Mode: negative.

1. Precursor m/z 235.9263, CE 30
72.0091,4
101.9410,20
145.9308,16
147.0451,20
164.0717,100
Reads as inorganic or metal-containing ion. The spectrum may be mixed. Elutes at 2.1 min.

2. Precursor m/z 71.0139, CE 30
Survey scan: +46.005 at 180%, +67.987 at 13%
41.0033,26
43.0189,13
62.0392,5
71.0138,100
Ion formula C3H3O2-; adduct and structure open. Elutes at 2.1 min.
Annotated peaks: 41.0033 = C2HO- | 43.0189 = C2H3O- | 71.0138 = C3H3O2- precursor
Structure candidates for C3H4O2 [M-H]-, most likely first: Acrylic acid, C=CC(=O)O: 17% | something else: 83%

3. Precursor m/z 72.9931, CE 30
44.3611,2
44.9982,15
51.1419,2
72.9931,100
Ion formula C2HO3-; adduct and structure open. This scan alone may not settle the call. Elutes at 2.1 min.
Annotated peaks: 44.9982 = CHO2- | 72.9931 = C2HO3- precursor
Structure candidates for C2H2O3 [M-H]-, most likely first: glyoxylate, O=CC(=O)O: 19% | something else: 81%

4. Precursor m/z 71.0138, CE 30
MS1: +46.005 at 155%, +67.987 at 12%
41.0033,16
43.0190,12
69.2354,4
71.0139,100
Ion C3H3O2-, likely [M-H]- of C3H4O2; structure open. Elutes at 2.2 min.
Annotated peaks: 41.0033 = C2HO- | 43.0190 = C2H3O- | 71.0139 = C3H3O2- precursor
Structure candidates for C3H4O2 [M-H]-, most likely first: Acrylic acid, C=CC(=O)O: 36% | something else: 64%

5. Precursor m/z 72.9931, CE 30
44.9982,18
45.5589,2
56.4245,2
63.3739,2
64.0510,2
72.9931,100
Ion formula C2HO3-; adduct and structure open. Elutes at 2.2 min.
Annotated peaks: 44.9982 = CHO2- | 72.9931 = C2HO3- precursor
Structure candidates for C2H2O3 [M-H]-, most likely first: glyoxylate, O=CC(=O)O: 11% | something else: 89%

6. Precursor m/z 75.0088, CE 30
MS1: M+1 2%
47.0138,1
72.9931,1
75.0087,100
Ion formula C2H3O3-; adduct and structure open. May be an in-source fragment. Elutes at 2.2 min.

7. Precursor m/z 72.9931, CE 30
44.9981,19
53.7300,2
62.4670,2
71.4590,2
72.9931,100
Ion C2HO3-, likely [M-H]- of C2H2O3; structure open. This scan alone may not settle the call. Elutes at 2.3 min.
Annotated peaks: 44.9981 = CHO2- | 72.9931 = C2HO3- precursor
Structure candidates for C2H2O3 [M-H]-, most likely first: glyoxylate, O=CC(=O)O: 38% | 3-hydroxyoxiran-2-one, O=C1OC1O: 5% | 2,4-dioxabicyclo[1.1.0]butan-1-ol, OC12OC1O2: 4% | something else: 53%

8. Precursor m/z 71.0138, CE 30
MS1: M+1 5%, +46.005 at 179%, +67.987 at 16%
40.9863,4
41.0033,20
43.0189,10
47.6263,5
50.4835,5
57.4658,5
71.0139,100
Ion formula C3H3O2-; adduct and structure open. Elutes at 2.4 min.
Annotated peaks: 41.0033 = C2HO- | 43.0189 = C2H3O- | 71.0139 = C3H3O2- precursor
Structure candidates for C3H4O2 [M-H]-, most likely first: Acrylic acid, C=CC(=O)O: 17% | something else: 83%

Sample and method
Organism or sample type: Lacticaseibacillus casei
MS platform: Thermo Orbitrap Exploris 120
Run details: material: bacterial cells; treatment: hydrogen peroxide oxidative stress; method: negative ion mode, reversed phase; genotype: wild type; time: 2 hours; dose: 1.5 mM; medium: MRS
Study: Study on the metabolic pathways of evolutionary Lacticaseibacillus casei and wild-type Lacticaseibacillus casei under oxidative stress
